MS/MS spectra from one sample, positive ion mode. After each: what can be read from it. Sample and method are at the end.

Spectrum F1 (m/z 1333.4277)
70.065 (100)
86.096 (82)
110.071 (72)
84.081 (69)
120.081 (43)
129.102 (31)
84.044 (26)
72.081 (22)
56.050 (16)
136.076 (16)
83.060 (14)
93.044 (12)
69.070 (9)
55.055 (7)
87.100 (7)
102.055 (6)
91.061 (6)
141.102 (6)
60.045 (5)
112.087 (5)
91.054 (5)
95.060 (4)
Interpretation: Fragments with one fitting formula: 129.102 C6H13N2O+, 120.081 C8H10N+, 110.071 C5H8N3+, 86.096 C5H12N+, 84.081 C5H10N+, 84.044 C4H6NO+, 72.081 C4H10N+, 70.065 C4H8N+. Possible markers: 120.081 (phenylalanine immonium), 110.071 (histidine immonium), 86.096 (leucine or isoleucine immonium). Retention 4.7 min.

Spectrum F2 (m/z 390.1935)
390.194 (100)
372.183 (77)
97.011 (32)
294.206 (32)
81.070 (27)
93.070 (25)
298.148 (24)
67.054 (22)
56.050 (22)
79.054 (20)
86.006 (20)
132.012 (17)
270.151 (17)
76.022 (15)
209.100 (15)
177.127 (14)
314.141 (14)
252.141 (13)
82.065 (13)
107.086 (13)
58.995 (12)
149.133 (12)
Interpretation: Ion formula probably C18H32NO6S+. This scan alone may not settle the call. (p = 0.82). Retention 4.7 min.

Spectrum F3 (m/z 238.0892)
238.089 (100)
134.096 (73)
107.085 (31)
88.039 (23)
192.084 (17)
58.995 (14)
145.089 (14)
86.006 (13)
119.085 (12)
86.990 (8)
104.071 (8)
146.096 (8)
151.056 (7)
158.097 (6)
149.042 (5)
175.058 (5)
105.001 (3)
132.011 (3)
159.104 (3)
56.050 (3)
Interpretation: Fragment formulas: 192.084 C11H14NS+, 134.096 C9H12N+, 107.085 C8H11+, 88.039 C3H6NO2+, 86.006 C3H4NS+, 58.995 C2H3S+. [M+H]+ of C12H15NO2S; a weak lead is 2-(3,4-dimethylphenyl)-1,3-thiazolidine-4-carboxylic acid, Cc1ccc(C2NC(C(=O)O)CS2)cc1C or something close to it. Likely class: Carboxylic acids and derivatives. (p = 0.51). Retention 4.7 min.
Possible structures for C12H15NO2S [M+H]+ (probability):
  2-(3,5-dimethylphenyl)-1,3-thiazolidine-4-carboxylic acid, Cc1cc(C)cc(C2NC(C(=O)O)CS2)c1 0.30
  2-(3,4-dimethylphenyl)-1,3-thiazolidine-4-carboxylic acid, Cc1ccc(C2NC(C(=O)O)CS2)cc1C 0.27
  2-(2,5-dimethylphenyl)-1,3-thiazolidine-4-carboxylic acid, Cc1ccc(C)c(C2NC(C(=O)O)CS2)c1 0.03
  something else 0.40

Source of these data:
Source: Mus musculus
Instrument: Q Exactive
This injection: extract: 70% methanol; material: jejunum; genotype: wild type
Dataset: BAAT knockout mouse metabolome
Tags: Mouse, bile acid, BAAT
